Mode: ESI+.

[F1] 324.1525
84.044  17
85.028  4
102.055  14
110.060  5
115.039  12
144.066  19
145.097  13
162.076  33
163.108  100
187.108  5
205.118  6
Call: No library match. No confident formula. Low-mass fragments fit 163.108 C6H15N2O3+, 162.076 C6H12NO4+, 145.097 C6H13N2O2+, 144.066 C6H10NO3+, 115.039 C5H7O3+, 102.055 C4H8NO2+, 84.044 C4H6NO+. tR 0.8 min.

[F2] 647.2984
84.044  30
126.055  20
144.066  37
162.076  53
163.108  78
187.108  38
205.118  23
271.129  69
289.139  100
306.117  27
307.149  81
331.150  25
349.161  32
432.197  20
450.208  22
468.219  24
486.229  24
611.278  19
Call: Tentative composition C24H47N4O16+. tR 0.8 min.
Annotated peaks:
611.278 = C24H43N4O14+ (loss of 2 H2O)
486.229 = C18H36N3O12+ (loss of C6H11NO4)
468.219 = C18H34N3O11+ (loss of C6H13NO5)
450.208 = C18H32N3O10+ (loss of C6H15NO6)
432.197 = C20H32O10+•
349.161 = C14H25N2O8+
331.150 = C14H23N2O7+
289.139 = C12H21N2O6+
271.129 = C12H19N2O5+
205.118 = C8H17N2O4+
187.108 = C8H15N2O3+
163.108 = C6H15N2O3+
162.076 = C6H12NO4+
144.066 = C6H10NO3+
126.055 = C6H8NO2+
84.044 = C4H6NO+

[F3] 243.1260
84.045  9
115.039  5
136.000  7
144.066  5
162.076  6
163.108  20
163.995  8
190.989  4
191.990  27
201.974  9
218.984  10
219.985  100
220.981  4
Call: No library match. No confident formula. Low-mass fragments fit 84.045 C4H6NO+. tR 0.8 min.

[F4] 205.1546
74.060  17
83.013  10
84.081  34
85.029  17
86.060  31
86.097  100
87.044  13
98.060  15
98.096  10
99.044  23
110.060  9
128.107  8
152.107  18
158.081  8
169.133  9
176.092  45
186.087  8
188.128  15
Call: Ion C9H21N2O3+, likely [M+H]+ of C9H20N2O3; structure open. tR 0.9 min.
Annotated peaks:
188.128 = C9H18NO3+ (loss of NH3)
169.133 = C9H17N2O+ (loss of 2 H2O)
152.107 = C9H14NO+ (loss of 2 H2O + NH3)
128.107 = C7H14NO+ (loss of C2H7NO2)
110.060 = C6H8NO+ (loss of C3H13NO2)
99.044 = C5H7O2+ (loss of C4H14N2O)
98.096 = C6H12N+ (loss of C3H9NO3)
98.060 = C5H8NO+ (loss of C4H13NO2)
87.044 = C4H7O2+ (loss of C5H14N2O)
86.097 = C5H12N+ (loss of C4H9NO3)
86.060 = C4H8NO+ (loss of C5H13NO2)
85.029 = C4H5O2+ (loss of C5H16N2O)
84.081 = C5H10N+ (loss of C4H11NO3)
83.013 = C4H3O2+ (loss of C5H18N2O)
74.060 = C3H8NO+ (loss of C6H13NO2)

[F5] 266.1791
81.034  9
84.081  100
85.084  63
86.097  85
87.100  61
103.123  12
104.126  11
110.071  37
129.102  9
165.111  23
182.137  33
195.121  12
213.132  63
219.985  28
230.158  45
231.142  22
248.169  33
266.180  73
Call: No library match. No confident formula. Precursor loses H2O to 248.169, H2O + NH3 to 231.142, 2 H2O to 230.158, C6H10O5 to 104.126. Low-mass fragments fit 86.097 C5H12N+. tR 0.9 min.

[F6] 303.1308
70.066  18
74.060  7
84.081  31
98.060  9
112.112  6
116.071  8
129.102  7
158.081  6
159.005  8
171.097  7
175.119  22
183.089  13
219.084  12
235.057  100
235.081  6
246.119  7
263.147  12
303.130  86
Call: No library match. No confident formula. Low-mass fragments fit 116.071 C5H10NO2+, 112.112 C7H14N+, 98.060 C5H8NO+, 84.081 C5H10N+, 74.060 C3H8NO+, 70.066 C4H8N+. tR 0.9 min.

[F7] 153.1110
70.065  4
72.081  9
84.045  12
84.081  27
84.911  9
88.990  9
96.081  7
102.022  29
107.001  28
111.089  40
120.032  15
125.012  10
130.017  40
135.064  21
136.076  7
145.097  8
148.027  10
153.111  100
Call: Tentative composition C5H14N4Na+. tR 0.9 min.

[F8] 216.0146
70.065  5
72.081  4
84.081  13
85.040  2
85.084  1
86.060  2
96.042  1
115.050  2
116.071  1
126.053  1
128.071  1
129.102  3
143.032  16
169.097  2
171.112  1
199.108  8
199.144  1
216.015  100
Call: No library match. No confident formula. tR 0.9 min.

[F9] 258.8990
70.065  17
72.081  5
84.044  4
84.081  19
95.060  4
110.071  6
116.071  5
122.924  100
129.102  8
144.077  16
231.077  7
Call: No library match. No confident formula. tR 0.9 min.

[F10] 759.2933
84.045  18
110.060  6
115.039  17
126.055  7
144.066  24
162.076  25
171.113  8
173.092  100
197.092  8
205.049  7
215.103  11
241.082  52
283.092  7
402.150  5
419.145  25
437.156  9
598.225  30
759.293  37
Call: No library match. Tentative formulas, best first: C32H47N4O17+, score 0.17. Low-mass fragments fit 173.092 C7H13N2O3+, 171.113 C8H15N2O2+, 162.076 C6H12NO4+, 144.066 C6H10NO3+, 126.055 C6H8NO2+, 115.039 C5H7O3+, 110.060 C6H8NO+, 84.045 C4H6NO+. tR 1.0 min.

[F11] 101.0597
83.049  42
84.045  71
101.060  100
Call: Composition C5H9O2+; not identified further. Possibly formed in the source. tR 1.0 min.

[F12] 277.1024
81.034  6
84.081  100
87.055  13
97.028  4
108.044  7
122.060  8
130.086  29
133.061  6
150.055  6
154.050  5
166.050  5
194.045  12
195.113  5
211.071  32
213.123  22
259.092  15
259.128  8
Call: Tentative composition C10H17N2O7+. tR 1.1 min.
Annotated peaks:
259.092 = C10H15N2O6+ (loss of H2O)
211.071 = C9H11N2O4+ (loss of CH6O3)
194.045 = C9H8NO4+ (loss of CH9NO3)
166.050 = C8H8NO3+ (loss of C2H9NO4)
154.050 = C7H8NO3+ (loss of C3H9NO4)
150.055 = C8H8NO2+ (loss of C2H9NO5)
133.061 = C4H9N2O3+ (loss of C6H8O4)
130.086 = C6H12NO2+ (loss of C4H5NO5)
122.060 = C7H8NO+ (loss of C3H9NO6)
108.044 = C6H6NO+ (loss of C4H11NO6)
97.028 = C5H5O2+ (loss of C5H12N2O5)
87.055 = C3H7N2O+ (loss of C7H10O6)
84.081 = C5H10N+ (loss of C5H7NO7)
81.034 = C5H5O+ (loss of C5H12N2O6)

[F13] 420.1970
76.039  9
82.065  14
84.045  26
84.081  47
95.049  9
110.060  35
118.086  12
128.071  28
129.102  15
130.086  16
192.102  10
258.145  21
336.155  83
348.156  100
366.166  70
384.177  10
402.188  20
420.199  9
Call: Tentative composition C17H30N3O9+. tR 1.2 min.
Annotated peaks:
420.199 = C17H30N3O9+ (precursor)
402.188 = C17H28N3O8+ (loss of H2O)
384.177 = C17H26N3O7+ (loss of 2 H2O)
366.166 = C17H24N3O6+ (loss of 3 H2O)
348.156 = C17H22N3O5+ (loss of H8O4)
336.155 = C16H22N3O5+ (loss of CH8O4)
258.145 = C11H20N3O4+ (loss of C6H10O5)
192.102 = C11H14NO2+
130.086 = C6H12NO2+
129.102 = C6H13N2O+
128.071 = C6H10NO2+
118.086 = C5H12NO2+
110.060 = C6H8NO+
95.049 = C6H7O+
84.081 = C5H10N+
84.045 = C4H6NO+
82.065 = C5H8N+
76.039 = C2H6NO2+
Ranked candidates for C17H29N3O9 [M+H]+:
O=C1CCC(C(=O)NC(CCCCNCC(=O)C(O)C(O)C(O)CO)C(=O)O)N1 (in silico): 0.15
other: 0.85

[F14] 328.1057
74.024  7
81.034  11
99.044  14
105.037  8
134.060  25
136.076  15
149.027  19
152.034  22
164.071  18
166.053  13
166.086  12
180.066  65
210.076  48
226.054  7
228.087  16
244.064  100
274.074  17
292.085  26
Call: Ion C11H22NO8S+, likely [M+H]+ of C11H21NO8S; structure open. tR 1.2 min.
Annotated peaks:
292.085 = C11H18NO6S+ (loss of 2 H2O)
274.074 = C11H16NO5S+ (loss of 3 H2O)
244.064 = C10H14NO4S+ (loss of CH8O4)
228.087 = C10H14NO5+ (loss of CH8O3S)
226.054 = C10H12NO3S+ (loss of CH10O5)
210.076 = C10H12NO4+ (loss of CH10O4S)
180.066 = C9H10NO3+ (loss of C2H12O5S)
166.086 = C9H12NO2+ (loss of C2H10O6S)
166.053 = C5H12NO3S+ (loss of C6H10O5)
164.071 = C9H10NO2+ (loss of C2H12O6S)
152.034 = C7H6NO3+ (loss of C4H16O5S)
149.027 = C5H9O3S+ (loss of C6H13NO5)
136.076 = C8H10NO+ (loss of C3H12O7S)
134.060 = C8H8NO+ (loss of C3H14O7S)
105.037 = C4H9OS+
99.044 = C5H7O2+
81.034 = C5H5O+
74.024 = C2H4NO2+

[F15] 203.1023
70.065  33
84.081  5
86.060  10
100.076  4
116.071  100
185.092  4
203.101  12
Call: [M+H]+ of C8H14N2O4; a weak lead is Ser-Pro, NC(CO)C(=O)N1CCCC1C(=O)O or something close to it. tR 1.2 min.
Annotated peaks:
203.101 = C8H15N2O4+ (precursor)
185.092 = C8H13N2O3+ (loss of H2O)
116.071 = C5H10NO2+ (loss of C3H5NO2)
100.076 = C5H10NO+ (loss of C3H5NO3)
86.060 = C4H8NO+ (loss of C4H7NO3)
84.081 = C5H10N+ (loss of C3H5NO4)
70.065 = C4H8N+ (loss of C4H7NO4)
Ranked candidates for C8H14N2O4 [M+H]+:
Ser-Pro, NC(CO)C(=O)N1CCCC1C(=O)O: 0.55
other: 0.45

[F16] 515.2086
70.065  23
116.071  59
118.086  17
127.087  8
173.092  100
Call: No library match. Tentative formulas, best first: C19H35N2O14+, score 0.59. If right, neutral C19H34N2O14, [M+H]+. Under C19H35N2O14+: fragments: 173.092 C7H13N2O3+, 127.087 C6H11N2O+, 118.086 C5H12NO2+, 116.071 C5H10NO2+, 70.065 C4H8N+. tR 1.2 min.

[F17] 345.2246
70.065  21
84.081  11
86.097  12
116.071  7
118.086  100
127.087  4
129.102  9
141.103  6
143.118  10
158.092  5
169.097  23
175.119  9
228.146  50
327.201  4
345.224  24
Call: Ion C14H29N6O4+, likely [M+H]+ of C14H28N6O4; structure open. This scan alone may not settle the call. tR 1.2 min.
Annotated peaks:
345.224 = C14H29N6O4+ (precursor)
228.146 = C9H18N5O2+ (loss of C5H11NO2)
175.119 = C6H15N4O2+ (loss of C8H14N2O2)
169.097 = C8H13N2O2+ (loss of C6H16N4O2)
158.092 = C6H12N3O2+ (loss of C8H17N3O2)
143.118 = C7H15N2O+
141.103 = C7H13N2O+
129.102 = C6H13N2O+
127.087 = C6H11N2O+
118.086 = C5H12NO2+
116.071 = C5H10NO2+
86.097 = C5H12N+
84.081 = C5H10N+
70.065 = C4H8N+
Ranked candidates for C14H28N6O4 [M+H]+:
alanylvalylarginine, CC(N)C(=O)NC(C(=O)NC(CCCN=C(N)N)C(=O)O)C(C)C: 0.28
other: 0.72

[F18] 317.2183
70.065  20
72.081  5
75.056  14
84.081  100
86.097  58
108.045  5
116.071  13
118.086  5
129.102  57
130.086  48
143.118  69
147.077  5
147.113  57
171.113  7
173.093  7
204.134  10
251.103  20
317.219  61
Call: [M+H]+ of C14H28N4O4; a weak lead is isoleucylglycyllysine, CCC(C)C(N)C(=O)NCC(=O)NC(CCCCN)C(=O)O or something close to it. tR 1.2 min.
Annotated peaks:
317.219 = C14H29N4O4+ (precursor)
204.134 = C8H18N3O3+ (loss of C6H11NO)
173.093 = C7H13N2O3+ (loss of C7H16N2O)
171.113 = C8H15N2O2+ (loss of C6H14N2O2)
147.113 = C6H15N2O2+ (loss of C8H14N2O2)
147.077 = C5H11N2O3+ (loss of C9H18N2O)
143.118 = C7H15N2O+ (loss of C7H14N2O3)
130.086 = C6H12NO2+ (loss of C8H17N3O2)
129.102 = C6H13N2O+ (loss of C8H16N2O3)
118.086 = C5H12NO2+ (loss of C9H17N3O2)
116.071 = C5H10NO2+
108.045 = C6H6NO+
86.097 = C5H12N+
84.081 = C5H10N+
75.056 = C2H7N2O+
72.081 = C4H10N+
70.065 = C4H8N+
Ranked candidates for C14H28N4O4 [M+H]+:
leucylglycyllysine, CC(C)CC(N)C(=O)NCC(=O)NC(CCCCN)C(=O)O: 0.09
isoleucylglycyllysine, CCC(C)C(N)C(=O)NCC(=O)NC(CCCCN)C(=O)O: 0.07
glycylisoleucyllysine, CCC(C)C(NC(=O)CN)C(=O)NC(CCCCN)C(=O)O: 0.04
other: 0.80

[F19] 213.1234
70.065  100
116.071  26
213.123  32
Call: Likely Pro-Pro, O=C(O)C1CCCN1C(=O)C1CCCN1 or a close isomer (C10H16N2O3, [M+H]+). tR 1.3 min.
Annotated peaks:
213.123 = C10H17N2O3+ (precursor)
116.071 = C5H10NO2+ (loss of C5H7NO)
70.065 = C4H8N+ (loss of C6H9NO3)
Ranked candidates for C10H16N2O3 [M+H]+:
Pro-Pro, O=C(O)C1CCCN1C(=O)C1CCCN1: 0.74
other: 0.26

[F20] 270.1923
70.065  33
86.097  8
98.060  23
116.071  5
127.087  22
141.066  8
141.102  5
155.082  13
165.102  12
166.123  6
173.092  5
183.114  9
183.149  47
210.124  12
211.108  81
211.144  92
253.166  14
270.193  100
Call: [M+H]+ of C12H23N5O2; a weak lead is cyclo(L-Leu-Arg), CC(C)CC1NC(=O)C(CCCNC(=N)N)NC1=O or something close to it. Likely class: Carboxylic acids and derivatives. tR 1.3 min.
Annotated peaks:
270.193 = C12H24N5O2+ (precursor)
253.166 = C12H21N4O2+ (loss of NH3)
211.144 = C11H19N2O2+ (loss of CH5N3)
210.124 = C10H16N3O2+ (loss of C2H8N2)
183.149 = C10H19N2O+ (loss of C2H5N3O)
183.114 = C9H15N2O2+ (loss of C3H9N3)
166.123 = C10H16NO+ (loss of C2H8N4O)
165.102 = C9H13N2O+ (loss of C3H11N3O)
155.082 = C7H11N2O2+ (loss of C5H13N3)
141.102 = C7H13N2O+ (loss of C5H11N3O)
141.066 = C6H9N2O2+ (loss of C6H15N3)
127.087 = C6H11N2O+ (loss of C6H13N3O)
116.071 = C5H10NO2+ (loss of C7H14N4)
98.060 = C5H8NO+ (loss of C7H16N4O)
86.097 = C5H12N+ (loss of C7H12N4O2)
70.065 = C4H8N+
Ranked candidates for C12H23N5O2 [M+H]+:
cyclo(L-Leu-Arg), CC(C)CC1NC(=O)C(CCCNC(=N)N)NC1=O: 0.55
CCC(C)C1NC(=O)C(CCCNC(=N)N)NC1=O (in silico): 0.06
other: 0.39

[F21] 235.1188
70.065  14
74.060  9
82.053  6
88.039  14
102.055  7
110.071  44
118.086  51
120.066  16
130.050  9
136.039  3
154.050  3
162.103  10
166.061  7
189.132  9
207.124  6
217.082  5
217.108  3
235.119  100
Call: Likely Cyclo(his-pro), O=C1C(Cc2cnc[nH]2)N=C(O)C2CCCN12 (C11H14N4O2, [M+H]+). tR 1.4 min.
Annotated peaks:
235.119 = C11H15N4O2+ (precursor)
217.108 = C11H13N4O+ (loss of H2O)
207.124 = C10H15N4O+ (loss of CO)
166.061 = C7H8N3O2+ (loss of C4H7N)
162.103 = C9H12N3+ (loss of C2H3NO2)
136.039 = C7H6NO2+ (loss of C4H9N3)
118.086 = C5H12NO2+ (loss of C6H3N3)
110.071 = C5H8N3+ histidine immonium
102.055 = C4H8NO2+ (loss of C7H7N3)
88.039 = C3H6NO2+ (loss of C8H9N3)
74.060 = C3H8NO+ (loss of C8H7N3O)
70.065 = C4H8N+ pyrrolinium (proline/pyrrolidine immonium)
Ranked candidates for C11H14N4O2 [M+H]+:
Cyclo(his-pro), O=C1C(Cc2cnc[nH]2)N=C(O)C2CCCN12: 0.71
other: 0.29

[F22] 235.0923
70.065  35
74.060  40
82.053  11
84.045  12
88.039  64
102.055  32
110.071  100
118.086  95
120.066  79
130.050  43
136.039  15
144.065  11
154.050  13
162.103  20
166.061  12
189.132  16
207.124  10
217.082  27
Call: Composition C8H15N2O6+; not identified further. Likely class: Carboxylic acids and derivatives. This scan alone may not settle the call. tR 1.4 min.
Annotated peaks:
217.082 = C8H13N2O5+ (loss of H2O)
154.050 = C7H8NO3+ (loss of CH7NO3)
144.065 = C6H10NO3+ (loss of C2H5NO3)
136.039 = C7H6NO2+ (loss of CH9NO4)
130.050 = C5H8NO3+ (loss of C3H7NO3)
120.066 = C4H10NO3+ (loss of C4H5NO3)
118.086 = C5H12NO2+ (loss of C3H3NO4)
102.055 = C4H8NO2+ (loss of C4H7NO4)
88.039 = C3H6NO2+ (loss of C5H9NO4)
84.045 = C4H6NO+ (loss of C4H9NO5)
74.060 = C3H8NO+ (loss of C5H7NO5)
70.065 = C4H8N+ (loss of C4H7NO6)

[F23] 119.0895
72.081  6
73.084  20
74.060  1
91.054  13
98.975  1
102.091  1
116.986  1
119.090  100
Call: Composition C5H12NO2+; not identified further. What was isolated is the M+1 isotope of that ion. tR 1.5 min.

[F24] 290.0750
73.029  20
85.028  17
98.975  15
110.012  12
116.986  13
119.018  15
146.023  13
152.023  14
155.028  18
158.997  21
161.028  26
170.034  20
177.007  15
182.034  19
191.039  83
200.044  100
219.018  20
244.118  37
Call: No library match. No confident formula. Precursor loses C6H12O6 to 110.012. Low-mass fragments fit 85.028 C4H5O2+, 73.029 C3H5O2+. tR 1.5 min.

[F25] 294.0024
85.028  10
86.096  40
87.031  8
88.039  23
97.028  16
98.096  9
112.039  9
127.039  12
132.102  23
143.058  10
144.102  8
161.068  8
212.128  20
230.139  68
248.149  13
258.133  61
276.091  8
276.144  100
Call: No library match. No confident formula. Low-mass fragments fit 127.039 C6H7O3+, 112.039 C5H6NO2+, 97.028 C5H5O2+, 88.039 C3H6NO2+, 86.096 C5H12N+, 85.028 C4H5O2+. tR 1.5 min.

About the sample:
Species: Ampelomyces
Acquired on: Q Exactive
Study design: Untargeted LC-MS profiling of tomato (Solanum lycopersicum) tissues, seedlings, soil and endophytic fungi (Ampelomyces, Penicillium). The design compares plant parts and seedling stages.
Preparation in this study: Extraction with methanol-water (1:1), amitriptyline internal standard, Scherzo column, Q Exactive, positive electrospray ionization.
Material: fungal Filtrate
Method: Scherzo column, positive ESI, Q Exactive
Extract: methanol-water (1:1)
Title: Tomato Endophyte Positive Mode
